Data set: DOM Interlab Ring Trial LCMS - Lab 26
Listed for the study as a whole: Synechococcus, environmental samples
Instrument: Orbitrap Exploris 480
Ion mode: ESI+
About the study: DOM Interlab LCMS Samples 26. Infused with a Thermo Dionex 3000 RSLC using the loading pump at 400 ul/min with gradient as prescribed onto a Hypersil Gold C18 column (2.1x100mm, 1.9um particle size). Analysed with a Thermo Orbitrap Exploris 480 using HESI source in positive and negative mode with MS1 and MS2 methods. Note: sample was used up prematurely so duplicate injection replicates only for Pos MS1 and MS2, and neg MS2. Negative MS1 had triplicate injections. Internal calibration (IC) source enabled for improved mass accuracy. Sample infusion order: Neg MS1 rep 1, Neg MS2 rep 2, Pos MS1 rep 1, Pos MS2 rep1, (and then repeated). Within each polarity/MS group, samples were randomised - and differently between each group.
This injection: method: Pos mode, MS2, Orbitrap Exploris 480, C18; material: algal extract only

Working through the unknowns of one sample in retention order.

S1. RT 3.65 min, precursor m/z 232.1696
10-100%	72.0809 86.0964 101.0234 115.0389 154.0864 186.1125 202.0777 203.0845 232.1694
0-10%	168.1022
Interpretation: Tentative composition C15H22NO+. Much of the strong signal is not assigned to this ion.

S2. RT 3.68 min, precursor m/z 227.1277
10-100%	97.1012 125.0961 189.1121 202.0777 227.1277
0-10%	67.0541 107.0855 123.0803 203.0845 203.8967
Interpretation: C12H19O4+; most likely C12H18O4 as [M+H]+. No structure assigned. Confidence 0.83.
Chance of each structure for C12H18O4 [M+H]+: C#CCOC(=O)CCCCCCCC(=O)O (in silico): 10%; other: 90%
Fragment ions: 227.1277: C12H19O4+ precursor; 189.1121: C9H17O4+ (loss of C3H2); 125.0961: C8H13O+ (loss of C4H6O3); 123.0803: C8H11O+ (loss of C4H8O3); 107.0855: C8H11+ (loss of C4H8O4); 97.1012: C7H13+ (loss of C5H6O4); 67.0541: C5H7+ (loss of C7H12O4)

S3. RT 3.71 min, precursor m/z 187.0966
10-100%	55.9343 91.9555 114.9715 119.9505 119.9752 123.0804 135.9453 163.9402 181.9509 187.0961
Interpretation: Tentative composition C9H15O4+. A better scan would help confirm this. Much of the strong signal is not assigned to this ion.

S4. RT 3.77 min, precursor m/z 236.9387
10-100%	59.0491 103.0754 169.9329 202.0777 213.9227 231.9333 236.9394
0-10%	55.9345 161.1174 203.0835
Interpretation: Likely inorganic or metal-containing ion. Confidence 0.80.

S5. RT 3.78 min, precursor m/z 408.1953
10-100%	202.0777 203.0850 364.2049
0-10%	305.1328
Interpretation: Losses from the precursor: CO2 to 364.2049. Candidate ion formulas, none certain: C28H26NO2+, score 0.46. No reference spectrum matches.

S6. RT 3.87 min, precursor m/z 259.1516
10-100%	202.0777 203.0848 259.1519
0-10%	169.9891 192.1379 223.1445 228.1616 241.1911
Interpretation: Composition C11H24NaO5+; not identified further. Another ion of the same compound would help confirm this.

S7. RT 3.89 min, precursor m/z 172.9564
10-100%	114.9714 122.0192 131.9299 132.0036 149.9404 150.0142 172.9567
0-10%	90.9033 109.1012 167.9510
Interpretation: Likely inorganic or metal-containing ion. Confidence 0.80.

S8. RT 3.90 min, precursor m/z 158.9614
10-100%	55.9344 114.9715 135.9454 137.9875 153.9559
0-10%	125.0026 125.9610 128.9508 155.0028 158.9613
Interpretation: Likely inorganic or metal-containing ion. Confidence 0.80.

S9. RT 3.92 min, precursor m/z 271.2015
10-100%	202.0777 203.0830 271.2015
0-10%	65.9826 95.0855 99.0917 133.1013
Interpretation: Small ions: 133.1013 C10H13+, 99.0917 C5H11N2+. No formula scored well. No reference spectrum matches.

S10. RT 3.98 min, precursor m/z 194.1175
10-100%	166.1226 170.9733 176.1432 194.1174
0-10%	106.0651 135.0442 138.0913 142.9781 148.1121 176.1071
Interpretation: Composition C11H16NO2+; not identified further. A better scan would help confirm this.

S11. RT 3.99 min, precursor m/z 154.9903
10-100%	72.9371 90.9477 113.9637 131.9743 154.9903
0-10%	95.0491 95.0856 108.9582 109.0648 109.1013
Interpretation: Likely inorganic or metal-containing ion. Confidence 0.80.

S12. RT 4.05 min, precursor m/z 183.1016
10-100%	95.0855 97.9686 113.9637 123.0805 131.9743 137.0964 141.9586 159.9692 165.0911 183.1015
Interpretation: Composition C10H15O3+; not identified further. A better scan would help confirm this. Much of the strong signal is not assigned to this ion.

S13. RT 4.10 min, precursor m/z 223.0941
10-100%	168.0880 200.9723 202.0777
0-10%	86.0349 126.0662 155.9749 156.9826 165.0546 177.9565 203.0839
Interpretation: Tentative composition C10H16NaO4+. A better scan would help confirm this. Much of the strong signal is not assigned to this ion.

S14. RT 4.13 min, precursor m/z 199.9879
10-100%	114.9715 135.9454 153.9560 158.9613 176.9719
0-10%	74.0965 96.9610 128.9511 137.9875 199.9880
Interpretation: Likely inorganic or metal-containing ion. Confidence 0.80.

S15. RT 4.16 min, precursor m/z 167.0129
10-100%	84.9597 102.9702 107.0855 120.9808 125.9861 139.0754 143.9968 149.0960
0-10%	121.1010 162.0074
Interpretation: Likely inorganic or metal-containing ion. A better scan would help confirm this. Confidence 0.78.

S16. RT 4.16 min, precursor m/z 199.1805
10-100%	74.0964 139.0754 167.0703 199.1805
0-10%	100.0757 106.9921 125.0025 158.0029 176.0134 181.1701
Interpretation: Composition C11H23N2O+; not identified further. A better scan would help confirm this.

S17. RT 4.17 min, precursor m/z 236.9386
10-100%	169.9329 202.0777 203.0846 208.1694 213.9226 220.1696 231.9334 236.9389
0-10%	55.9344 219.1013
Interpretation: Likely inorganic or metal-containing ion. Confidence 0.80.

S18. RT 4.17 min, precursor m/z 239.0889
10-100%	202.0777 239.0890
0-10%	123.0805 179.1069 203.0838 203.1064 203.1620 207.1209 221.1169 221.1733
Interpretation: Composition C10H16NaO5+; not identified further. Another ion of the same compound would help confirm this.

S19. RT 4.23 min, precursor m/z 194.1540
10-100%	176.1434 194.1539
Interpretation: C12H20NO+; most likely C12H19NO as [M+H]+. No structure assigned. A better scan would help confirm this. Confidence 0.92.
Chance of each structure for C12H19NO [M+H]+: Etafedrine, CCN(C)C(C)C(O)c1ccccc1: 26%; 2-(methylamino)-1-(4-propan-2-ylphenyl)ethanol, CNCC(O)c1ccc(C(C)C)cc1: 6%; 2-(butylamino)-1-phenylethanol, CCCCNCC(O)c1ccccc1: 3%; other: 65%
Fragment ions: 194.1539: C12H20NO+ precursor; 176.1434: C12H18N+ (loss of H2O)

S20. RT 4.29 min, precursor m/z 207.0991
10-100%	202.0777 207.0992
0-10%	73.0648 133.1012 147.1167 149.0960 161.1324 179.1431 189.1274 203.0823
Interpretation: Tentative composition C10H16NaO3+. A better scan would help confirm this.

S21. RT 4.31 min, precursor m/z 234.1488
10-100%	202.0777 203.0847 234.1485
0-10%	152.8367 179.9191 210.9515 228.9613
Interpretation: Tentative composition C14H20NO2+. Another ion of the same compound would help confirm this.

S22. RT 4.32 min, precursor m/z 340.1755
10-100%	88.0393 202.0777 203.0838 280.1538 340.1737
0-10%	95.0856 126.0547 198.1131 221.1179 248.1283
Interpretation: Composition C17H26NO6+; not identified further. A better scan would help confirm this.

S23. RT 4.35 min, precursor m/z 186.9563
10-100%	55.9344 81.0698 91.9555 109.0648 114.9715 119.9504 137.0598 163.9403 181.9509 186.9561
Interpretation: Likely inorganic or metal-containing ion. Confidence 0.80.

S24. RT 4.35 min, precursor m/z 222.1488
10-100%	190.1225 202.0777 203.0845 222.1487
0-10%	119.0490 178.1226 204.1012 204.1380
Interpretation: Tentative composition C13H20NO2+. Another ion of the same compound would help confirm this.

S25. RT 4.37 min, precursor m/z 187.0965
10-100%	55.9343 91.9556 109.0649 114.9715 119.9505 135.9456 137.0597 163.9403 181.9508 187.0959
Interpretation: Composition C9H15O4+; not identified further. A better scan would help confirm this. Much of the strong signal is not assigned to this ion.

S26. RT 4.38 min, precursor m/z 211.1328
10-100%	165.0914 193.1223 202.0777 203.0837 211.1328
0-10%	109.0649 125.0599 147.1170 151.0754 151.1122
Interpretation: C12H19O3+; most likely C12H18O3 as [M+H]+. No structure assigned. Much of the strong signal is not assigned to this ion.

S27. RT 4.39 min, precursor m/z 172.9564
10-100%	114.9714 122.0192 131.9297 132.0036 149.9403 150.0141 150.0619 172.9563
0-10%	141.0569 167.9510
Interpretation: Likely inorganic or metal-containing ion. Confidence 0.80.

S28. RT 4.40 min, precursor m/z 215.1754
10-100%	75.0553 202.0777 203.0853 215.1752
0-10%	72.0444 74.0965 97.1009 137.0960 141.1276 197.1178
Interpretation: Tentative composition C11H23N2O2+. Another ion of the same compound would help confirm this.

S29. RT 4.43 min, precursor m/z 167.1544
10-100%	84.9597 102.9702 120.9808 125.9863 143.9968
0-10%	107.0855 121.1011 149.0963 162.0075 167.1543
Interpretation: Likely inorganic or metal-containing ion. A better scan would help confirm this. Confidence 0.78.

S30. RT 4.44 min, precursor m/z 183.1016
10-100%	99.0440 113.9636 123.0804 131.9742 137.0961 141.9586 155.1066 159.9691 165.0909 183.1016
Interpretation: C10H15O3+; most likely C10H14O3 as [M+H]+. No structure assigned. Confidence 0.83.
Fragment ions: 183.1016: C10H15O3+ precursor; 165.0909: C10H13O2+ (loss of H2O); 155.1066: C9H15O2+ (loss of CO); 137.0961: C9H13O+ (loss of CH2O2); 123.0804: C8H11O+ (loss of C2H4O2); 99.0440: C5H7O2+ (loss of C5H8O)

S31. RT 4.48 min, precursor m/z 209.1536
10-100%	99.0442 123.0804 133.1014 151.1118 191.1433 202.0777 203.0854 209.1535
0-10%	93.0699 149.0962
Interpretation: C13H21O2+; most likely C13H20O2 as [M+H]+. No structure assigned.

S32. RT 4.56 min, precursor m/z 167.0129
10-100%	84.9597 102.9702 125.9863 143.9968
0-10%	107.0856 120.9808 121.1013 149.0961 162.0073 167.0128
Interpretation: Likely inorganic or metal-containing ion. Confidence 0.80.

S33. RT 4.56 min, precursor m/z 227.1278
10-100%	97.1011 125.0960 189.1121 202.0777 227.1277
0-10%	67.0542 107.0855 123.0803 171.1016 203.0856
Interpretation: C12H19O4+; most likely C12H18O4 as [M+H]+. No structure assigned. Confidence 0.84.
Chance of each structure for C12H18O4 [M+H]+: C#CCOC(=O)CCCCCCCC(=O)O (in silico): 10%; other: 90%
Fragment ions: 227.1277: C12H19O4+ precursor; 189.1121: C9H17O4+ (loss of C3H2); 171.1016: C9H15O3+ (loss of C3H4O); 125.0960: C8H13O+ (loss of C4H6O3); 123.0803: C8H11O+ (loss of C4H8O3); 107.0855: C8H11+ (loss of C4H8O4); 97.1011: C7H13+ (loss of C5H6O4); 67.0542: C5H7+ (loss of C7H12O4)

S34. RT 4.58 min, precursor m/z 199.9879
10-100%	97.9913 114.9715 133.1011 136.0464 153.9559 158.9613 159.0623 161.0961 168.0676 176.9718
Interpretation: Likely inorganic or metal-containing ion. A better scan would help confirm this. Confidence 0.78.
